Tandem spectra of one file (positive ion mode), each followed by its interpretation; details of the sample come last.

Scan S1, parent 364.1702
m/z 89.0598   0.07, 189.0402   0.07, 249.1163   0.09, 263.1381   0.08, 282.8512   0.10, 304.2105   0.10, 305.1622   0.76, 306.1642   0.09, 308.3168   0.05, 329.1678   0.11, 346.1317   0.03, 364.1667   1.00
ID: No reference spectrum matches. Formula candidates: C16H31NO4PS+ (score 0.19, explains 77%). Small ions: 89.0598 C4H9O2+. tR 2.4 min.

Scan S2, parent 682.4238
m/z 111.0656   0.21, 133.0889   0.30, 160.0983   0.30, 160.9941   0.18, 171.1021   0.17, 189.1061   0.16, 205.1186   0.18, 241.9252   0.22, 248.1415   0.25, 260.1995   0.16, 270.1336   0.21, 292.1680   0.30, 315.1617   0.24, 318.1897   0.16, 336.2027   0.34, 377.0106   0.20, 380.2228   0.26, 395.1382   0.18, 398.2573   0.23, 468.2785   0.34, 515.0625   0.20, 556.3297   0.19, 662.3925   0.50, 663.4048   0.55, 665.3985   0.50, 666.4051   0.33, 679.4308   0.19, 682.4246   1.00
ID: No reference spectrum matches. Formula candidates: C35H60N3O10+ (score 0.28, explains 79%). Mass differences fit NH3 to 665.3985. tR 2.9 min.

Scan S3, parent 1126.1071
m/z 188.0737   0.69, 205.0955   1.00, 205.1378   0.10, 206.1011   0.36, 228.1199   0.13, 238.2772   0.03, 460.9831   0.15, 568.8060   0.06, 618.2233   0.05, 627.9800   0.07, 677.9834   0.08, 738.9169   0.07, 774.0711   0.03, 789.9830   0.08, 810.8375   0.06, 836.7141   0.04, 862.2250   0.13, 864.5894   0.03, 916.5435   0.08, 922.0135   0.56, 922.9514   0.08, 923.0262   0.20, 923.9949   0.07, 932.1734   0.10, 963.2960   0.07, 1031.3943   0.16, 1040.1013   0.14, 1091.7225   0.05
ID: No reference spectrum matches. No formula scored well. Mass differences fit C3H2O3 to 1040.1013, C8H13NO5 to 923.0262. tR 1.4 min.

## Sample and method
Source: Homo sapiens
Acquired on: maXis
Study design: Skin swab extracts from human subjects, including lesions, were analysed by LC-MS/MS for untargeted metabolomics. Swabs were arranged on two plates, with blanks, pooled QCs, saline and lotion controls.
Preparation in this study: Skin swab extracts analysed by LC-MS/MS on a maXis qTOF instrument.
Material: skin swab extract
Project: skin swabs
